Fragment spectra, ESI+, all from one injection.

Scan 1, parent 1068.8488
283.263;100 "C18H35O2+", 311.294;94 "C20H39O2+", 312.297;20, 284.266;19, 89.060;3, 95.086;2, 1068.847;2 "C58H118NO15+ precursor"
Which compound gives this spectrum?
Likely CCCCCCCCCCCCCCCCCC(=O)OCCOCCOCCOCCOCCOCCOCCOCCOCCOCCOCCOCCOC(=O)CCCCCCCCCCCCCCC or a close isomer (C58H114O15, [M+NH4]+). (p = 0.74). Eluted at 7.3 min.
Structure candidates for C58H114O15 [M+NH4]+, most likely first: CCCCCCCCCCCCCCCCCC(=O)OCCOCCOCCOCCOCCOCCOCCOCCOCCOCCOCCOCCOC(=O)CCCCCCCCCCCCCCC (74%); none of these (26%)

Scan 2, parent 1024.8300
283.263;100 "C18H35O2+", 311.294;88 "C20H39O2+", 284.266;20, 312.297;19, 1024.821;3 "C56H114NO14+ precursor", 89.060;3, 95.086;3, 309.277;2,
83.086;2, 85.102;2
What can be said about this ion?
Tentative composition C56H114NO14+. (p = 0.61). Eluted at 7.4 min.
Structure candidates for C56H110O14 [M+NH4]+, most likely first: CCCCCCCCCCCCCCCCCC(=O)OCCOCCOCCOCCOCCOCCOCCOCCOCCOCCOCCOC(=O)CCCCCCCCCCCCCCC (53%); none of these (47%)

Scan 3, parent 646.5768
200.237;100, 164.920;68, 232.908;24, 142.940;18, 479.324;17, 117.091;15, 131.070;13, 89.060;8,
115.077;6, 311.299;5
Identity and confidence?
Small ions: 117.091 C6H13O2+, 89.060 C4H9O2+. Eluted at 7.3 min.

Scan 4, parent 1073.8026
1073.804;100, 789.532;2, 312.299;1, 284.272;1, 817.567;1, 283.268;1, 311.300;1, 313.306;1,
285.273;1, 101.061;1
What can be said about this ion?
[M+Na]+ of C58H114O15; a weak lead is CCCCCCCCCCCCCCCCCC(=O)OCCOCCOCCOCCOCCOCCOCCOCCOCCOCCOCCOCCOC(=O)CCCCCCCCCCCCCCC or something close to it. Eluted at 7.5 min.

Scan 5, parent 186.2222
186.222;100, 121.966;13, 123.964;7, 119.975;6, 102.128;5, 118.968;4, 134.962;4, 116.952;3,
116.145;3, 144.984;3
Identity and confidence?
Tentative composition C12H28N+. Possibly formed in the source. Eluted at 7.5 min.

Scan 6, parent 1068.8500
283.263;100 "C18H35O2+", 311.294;96 "C20H39O2+", 312.297;21, 284.266;19, 89.060;3, 95.086;3, 81.070;2, 85.102;2
Best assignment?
Likely CCCCCCCCCCCCCCCCCC(=O)OCCOCCOCCOCCOCCOCCOCCOCCOCCOCCOCCOCCOC(=O)CCCCCCCCCCCCCCC or a close isomer (C58H114O15, [M+NH4]+). (p = 0.74). Eluted at 7.2 min.
Structure candidates for C58H114O15 [M+NH4]+, most likely first: CCCCCCCCCCCCCCCCCC(=O)OCCOCCOCCOCCOCCOCCOCCOCCOCCOCCOCCOCCOC(=O)CCCCCCCCCCCCCCC (74%); none of these (26%)

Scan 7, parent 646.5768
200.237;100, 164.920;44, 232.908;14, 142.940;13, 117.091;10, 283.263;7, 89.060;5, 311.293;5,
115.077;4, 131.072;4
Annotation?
Small ions: 117.091 C6H13O2+, 89.060 C4H9O2+. Eluted at 7.2 min.

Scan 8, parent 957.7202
957.720;100 "C52H102NaO13+ precursor", 101.060;6 "C5H9O2+", 701.480;3 "C36H70NaO11+", 284.267;2, 283.263;2 "C18H35O2+", 89.060;2, 702.484;1, 311.300;1,
285.275;1, 87.045;1
What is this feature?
Likely formula C52H102O13 ([M+Na]+, ion C52H102NaO13+). Class: Glycerolipids. This ion alone may not settle the call. (p = 0.75). Eluted at 7.4 min.

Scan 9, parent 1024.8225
283.263;100 "C18H35O2+", 311.294;94 "C20H39O2+", 312.297;20, 284.266;19, 1024.823;3 "C56H114NO14+ precursor", 95.086;2, 89.060;2
Best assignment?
Tentative composition C56H114NO14+. (p = 0.61). Eluted at 7.4 min.
Structure candidates for C56H110O14 [M+NH4]+, most likely first: CCCCCCCCCCCCCCCCCC(=O)OCCOCCOCCOCCOCCOCCOCCOCCOCCOCCOCCOC(=O)CCCCCCCCCCCCCCC (53%); none of these (47%)

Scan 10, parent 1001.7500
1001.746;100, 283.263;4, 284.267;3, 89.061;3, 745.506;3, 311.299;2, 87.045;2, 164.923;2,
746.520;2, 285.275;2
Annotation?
Not annotated. Eluted at 7.3 min.

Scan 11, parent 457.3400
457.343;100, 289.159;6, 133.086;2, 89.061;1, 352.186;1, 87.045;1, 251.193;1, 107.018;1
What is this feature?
Tentative composition C24H51NaO4P+. This scan alone may not settle the call. Eluted at 7.4 min.

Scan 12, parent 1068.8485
283.263;100 "C18H35O2+", 311.294;95 "C20H39O2+", 312.297;19, 284.266;19, 95.086;3, 1068.848;2 "C58H118NO15+ precursor", 89.060;2
Identity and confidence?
Likely CCCCCCCCCCCCCCCCCC(=O)OCCOCCOCCOCCOCCOCCOCCOCCOCCOCCOCCOCCOC(=O)CCCCCCCCCCCCCCC or a close isomer (C58H114O15, [M+NH4]+). (p = 0.74). Eluted at 7.4 min.
Structure candidates for C58H114O15 [M+NH4]+, most likely first: CCCCCCCCCCCCCCCCCC(=O)OCCOCCOCCOCCOCCOCCOCCOCCOCCOCCOCCOCCOC(=O)CCCCCCCCCCCCCCC (74%); none of these (26%)

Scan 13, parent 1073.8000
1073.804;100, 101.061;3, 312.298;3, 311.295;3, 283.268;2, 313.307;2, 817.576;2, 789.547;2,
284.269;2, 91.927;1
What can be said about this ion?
Tentative composition C58H114NaO15+. This scan alone may not settle the call. Eluted at 7.3 min.

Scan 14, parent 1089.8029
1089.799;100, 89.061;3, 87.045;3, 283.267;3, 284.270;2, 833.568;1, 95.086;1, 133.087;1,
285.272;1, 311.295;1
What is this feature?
Small ions: 95.086 C7H11+. Eluted at 7.3 min.

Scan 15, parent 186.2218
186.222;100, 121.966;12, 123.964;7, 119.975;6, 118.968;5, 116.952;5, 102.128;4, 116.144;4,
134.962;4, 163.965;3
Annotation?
Tentative composition C12H28N+. This spectrum alone may not be enough to confirm it. Eluted at 7.3 min.

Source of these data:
Organism: Homo sapiens
MS platform: Q Exactive
Preparation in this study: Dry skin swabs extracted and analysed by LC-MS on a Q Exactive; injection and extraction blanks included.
Run details: material: skin swab, left hip (dry swab); clinical group: pre rupture; time: 4 days since placement
Data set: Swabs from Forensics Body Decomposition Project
Keywords: Corpse, Swab, Decomposition
